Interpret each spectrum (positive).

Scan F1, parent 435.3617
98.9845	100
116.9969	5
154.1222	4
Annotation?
[M+H]+ of C24H51O4P; best candidate, uncertain: Tris(2-ethylhexyl)phosphate, CCCCC(CC)COP(=O)(OCC(CC)CCCC)OCC(CC)CCCC. Elutes at 8.2 min.
Structure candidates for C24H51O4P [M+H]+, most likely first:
65% Tris(2-ethylhexyl)phosphate, CCCCC(CC)COP(=O)(OCC(CC)CCCC)OCC(CC)CCCC
5% dodecyl dihexyl phosphate, CCCCCCCCCCCCOP(=O)(OCCCCCC)OCCCCCC
30% none of these

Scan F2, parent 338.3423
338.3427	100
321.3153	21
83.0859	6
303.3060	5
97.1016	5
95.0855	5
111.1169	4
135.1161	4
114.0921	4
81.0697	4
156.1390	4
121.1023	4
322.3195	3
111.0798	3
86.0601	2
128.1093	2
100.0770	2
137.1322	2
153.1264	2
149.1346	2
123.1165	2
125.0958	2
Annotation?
Neutral losses: NH3 to 321.3153, H2O + NH3 to 303.3060. Main product ions: 321.3153 C22H41O+, 303.3060 C22H39+, 83.0859 C6H11+. A weak lead: FA 22:1 amide, C22H43NO, [M+H]+. Elutes at 8.3 min.

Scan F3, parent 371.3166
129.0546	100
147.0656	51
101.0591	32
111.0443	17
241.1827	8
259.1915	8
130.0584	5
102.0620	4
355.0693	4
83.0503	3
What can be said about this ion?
[M+H]+ of C22H42O4, probably Di(2-ethylhexyl) adipate, CCCCC(CC)COC(=O)CCCCC(=O)OCC(CC)CCCC. Elutes at 8.3 min.
Structure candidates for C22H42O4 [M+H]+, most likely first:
84% Di(2-ethylhexyl) adipate, CCCCC(CC)COC(=O)CCCCC(=O)OCC(CC)CCCC
16% none of these

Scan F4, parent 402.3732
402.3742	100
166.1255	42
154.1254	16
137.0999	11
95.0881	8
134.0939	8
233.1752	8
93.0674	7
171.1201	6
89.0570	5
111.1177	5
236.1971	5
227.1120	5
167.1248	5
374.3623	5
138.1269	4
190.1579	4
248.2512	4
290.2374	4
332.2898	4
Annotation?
Tentative composition C27H48NO+. A better scan would help confirm this. Elutes at 8.4 min.

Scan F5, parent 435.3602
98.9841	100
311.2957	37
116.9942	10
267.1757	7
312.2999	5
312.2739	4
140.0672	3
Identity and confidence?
Tentative composition C24H52O4P+. Elutes at 8.2 min.
Structure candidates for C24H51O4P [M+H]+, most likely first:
49% didodecyl hydrogen phosphate, CCCCCCCCCCCCOP(=O)(O)OCCCCCCCCCCCC
51% none of these

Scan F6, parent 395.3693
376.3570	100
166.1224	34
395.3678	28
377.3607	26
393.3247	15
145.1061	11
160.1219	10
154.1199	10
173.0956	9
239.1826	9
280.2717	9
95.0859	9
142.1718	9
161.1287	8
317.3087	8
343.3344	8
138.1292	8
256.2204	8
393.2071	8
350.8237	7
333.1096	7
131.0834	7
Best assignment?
Tentative composition C29H47+. A better scan would help confirm this. Some main peaks are unassigned, so the spectrum may be mixed. Elutes at 8.4 min.

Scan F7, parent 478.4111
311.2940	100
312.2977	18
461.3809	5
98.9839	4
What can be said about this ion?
The ion is C26H56NO6+. Some main peaks are unassigned, so the spectrum may be mixed. Elutes at 8.1 min.

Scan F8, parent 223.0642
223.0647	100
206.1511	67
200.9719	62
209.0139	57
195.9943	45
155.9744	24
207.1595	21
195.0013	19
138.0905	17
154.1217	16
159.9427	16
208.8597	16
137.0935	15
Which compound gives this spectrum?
Likely siloxane background ion. A better scan would help confirm this. Elutes at 8.1 min.

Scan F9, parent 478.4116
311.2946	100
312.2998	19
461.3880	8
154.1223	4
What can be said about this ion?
The ion is C26H56NO6+. Some main peaks are unassigned, so the spectrum may be mixed. Elutes at 8.1 min.

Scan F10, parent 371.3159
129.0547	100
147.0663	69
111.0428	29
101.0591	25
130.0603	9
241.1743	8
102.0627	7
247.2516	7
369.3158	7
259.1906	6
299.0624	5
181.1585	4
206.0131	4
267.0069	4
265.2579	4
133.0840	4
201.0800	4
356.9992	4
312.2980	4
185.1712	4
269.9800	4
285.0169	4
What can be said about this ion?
The ion is C22H43O4+. A better scan would help confirm this. Elutes at 8.3 min.

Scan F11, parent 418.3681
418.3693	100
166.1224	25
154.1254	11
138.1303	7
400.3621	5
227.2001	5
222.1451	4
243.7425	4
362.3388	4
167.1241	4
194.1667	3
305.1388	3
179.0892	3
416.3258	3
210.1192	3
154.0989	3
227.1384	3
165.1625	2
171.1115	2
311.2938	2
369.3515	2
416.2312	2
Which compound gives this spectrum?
Fragments: 227.2001 C14H27O2+, 166.1224 C10H16NO+. The ion is C27H48NO2+. Elutes at 8.3 min.

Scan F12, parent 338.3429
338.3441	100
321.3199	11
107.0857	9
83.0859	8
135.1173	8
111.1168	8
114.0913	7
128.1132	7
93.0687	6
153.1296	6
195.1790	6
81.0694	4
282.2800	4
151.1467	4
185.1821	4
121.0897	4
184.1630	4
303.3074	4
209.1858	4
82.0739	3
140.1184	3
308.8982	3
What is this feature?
Neutral losses: C4H8 to 282.2800. Tentative composition C22H44NO+. Elutes at 8.3 min.

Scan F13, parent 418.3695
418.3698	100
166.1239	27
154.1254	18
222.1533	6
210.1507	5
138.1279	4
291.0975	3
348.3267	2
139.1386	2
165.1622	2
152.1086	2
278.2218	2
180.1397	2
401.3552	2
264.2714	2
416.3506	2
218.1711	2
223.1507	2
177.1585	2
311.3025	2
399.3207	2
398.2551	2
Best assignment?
The ion is C27H48NO2+. A better scan would help confirm this. Elutes at 8.3 min.

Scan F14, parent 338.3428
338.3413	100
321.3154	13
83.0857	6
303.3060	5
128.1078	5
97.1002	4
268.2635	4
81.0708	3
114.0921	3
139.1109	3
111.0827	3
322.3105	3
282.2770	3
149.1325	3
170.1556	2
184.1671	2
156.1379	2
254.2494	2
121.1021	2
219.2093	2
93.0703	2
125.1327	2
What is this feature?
Neutral losses: NH3 to 321.3154, H2O + NH3 to 303.3060. Fragment formulas: 321.3154 C22H41O+, 303.3060 C22H39+, 83.0857 C6H11+. A weak lead: FA 22:1 amide, C22H43NO, [M+H]+. Elutes at 8.3 min.

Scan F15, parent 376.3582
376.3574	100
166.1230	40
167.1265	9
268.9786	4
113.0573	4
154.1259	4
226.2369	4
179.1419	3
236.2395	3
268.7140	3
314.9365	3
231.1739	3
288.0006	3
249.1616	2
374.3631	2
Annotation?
C25H46NO+; most likely C25H45NO as [M+H]+. No structure assigned. A better scan would help confirm this. Elutes at 8.4 min.

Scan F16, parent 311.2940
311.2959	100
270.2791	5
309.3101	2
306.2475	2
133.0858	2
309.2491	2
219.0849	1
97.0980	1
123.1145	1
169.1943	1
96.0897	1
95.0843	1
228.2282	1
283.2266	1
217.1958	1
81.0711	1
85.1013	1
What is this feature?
The ion is C20H39O2+. A better scan would help confirm this. Elutes at 8.1 min.

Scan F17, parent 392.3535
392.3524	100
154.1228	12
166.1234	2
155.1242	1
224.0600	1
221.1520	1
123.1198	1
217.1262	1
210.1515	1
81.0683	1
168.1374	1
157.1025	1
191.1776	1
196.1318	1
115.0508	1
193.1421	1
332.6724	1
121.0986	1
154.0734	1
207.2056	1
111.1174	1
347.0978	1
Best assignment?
The ion is C25H46NO2+. A better scan would help confirm this. Elutes at 8.2 min.

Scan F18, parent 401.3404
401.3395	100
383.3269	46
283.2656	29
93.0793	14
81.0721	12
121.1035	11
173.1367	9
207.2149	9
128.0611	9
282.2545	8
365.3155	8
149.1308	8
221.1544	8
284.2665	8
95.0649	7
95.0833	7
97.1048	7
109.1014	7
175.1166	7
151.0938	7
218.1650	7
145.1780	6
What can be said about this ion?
Fragments with one fitting formula: 109.1014 C8H13+. Elutes at 8.0 min.

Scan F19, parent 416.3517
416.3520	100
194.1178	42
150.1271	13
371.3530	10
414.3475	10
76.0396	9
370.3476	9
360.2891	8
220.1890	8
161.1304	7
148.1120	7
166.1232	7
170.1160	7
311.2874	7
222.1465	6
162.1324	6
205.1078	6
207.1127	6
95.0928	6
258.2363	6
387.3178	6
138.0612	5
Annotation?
Neutral losses: CH2O2 to 370.3476, C4H8 to 360.2891. Tentative composition C27H46NO2+. A better scan would help confirm this. Elutes at 8.4 min.

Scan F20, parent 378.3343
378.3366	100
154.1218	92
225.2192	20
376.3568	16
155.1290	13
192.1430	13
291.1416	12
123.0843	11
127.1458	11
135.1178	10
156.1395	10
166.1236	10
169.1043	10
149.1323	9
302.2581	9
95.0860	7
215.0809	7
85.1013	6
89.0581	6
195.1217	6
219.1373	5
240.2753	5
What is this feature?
The ion is C22H45NNaO2+. This ion alone may not settle the call. Elutes at 8.4 min.

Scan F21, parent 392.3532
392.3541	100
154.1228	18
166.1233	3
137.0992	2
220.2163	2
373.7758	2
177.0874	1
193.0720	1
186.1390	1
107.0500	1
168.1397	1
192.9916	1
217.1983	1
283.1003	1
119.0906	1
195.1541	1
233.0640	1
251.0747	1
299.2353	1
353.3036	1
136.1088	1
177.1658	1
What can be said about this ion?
Tentative composition C25H46NO2+. Elutes at 8.2 min.
Structure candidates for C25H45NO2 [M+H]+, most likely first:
14% N-(6-cyclopropyl-6-oxohex-1-en-2-yl)hexadecanamide, C=C(CCCC(=O)C1CC1)NC(=O)CCCCCCCCCCCCCCC
7% CCCCCCCCCCCCCCCC(=O)NC12CC(C(=O)C(C)C)(C1)C2
4% CCCCCCCCC(CCCCCC)C(=O)NC12CC(C(=O)C(C)C)(C1)C2
75% none of these

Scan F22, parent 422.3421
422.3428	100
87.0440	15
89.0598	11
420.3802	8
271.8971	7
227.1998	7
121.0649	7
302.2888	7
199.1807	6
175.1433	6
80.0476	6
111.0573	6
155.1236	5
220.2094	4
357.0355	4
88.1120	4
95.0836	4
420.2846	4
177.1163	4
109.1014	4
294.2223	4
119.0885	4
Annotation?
Fragments with one fitting formula: 121.0649 C8H9O+, 109.1014 C8H13+, 89.0598 C4H9O2+, 88.1120 C5H14N+, 87.0440 C4H7O2+. Often a marker: 89.0598 (polyethylene glycol unit); isomers are possible. Elutes at 8.4 min.

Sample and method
Organism: Homo sapiens
MS platform: maXis impact HD
Preparation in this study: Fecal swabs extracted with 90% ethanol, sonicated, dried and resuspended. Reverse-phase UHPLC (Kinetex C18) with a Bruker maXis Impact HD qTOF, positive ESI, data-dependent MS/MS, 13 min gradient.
Material: stool (fecal swab)
Extract: 90% ethanol-water
Method: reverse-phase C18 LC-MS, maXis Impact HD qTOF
Study: American Gut Phase 1 - Metabolomics
MassIVE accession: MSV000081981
